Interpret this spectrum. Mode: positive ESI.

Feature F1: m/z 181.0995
146.0628	100	C6H12NOS+ loss of H2O + NH3
45.0331	98	C2H5O+
153.0056	42
164.0737	37	C6H14NO2S+ loss of NH3
55.0547	35	C4H7+
115.0054	26
57.0704	26	C4H9+
123.0801	21
147.0669	21
96.9949	19
Interpretation: Ion formula probably C6H17N2O2S+. This spectrum alone may not be enough to confirm it. Retention 1.1 min.

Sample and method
Sample origin: Nepenthes x ventrata
Mass spectrometer: Bruker Daltonics maXis series
Time: 72 h
Method: diluted 1:10 injection, positive mode
Material: pitcher tissue
Treatment: untreated (no prey)
Extract: non-polar (MTBE)
Project: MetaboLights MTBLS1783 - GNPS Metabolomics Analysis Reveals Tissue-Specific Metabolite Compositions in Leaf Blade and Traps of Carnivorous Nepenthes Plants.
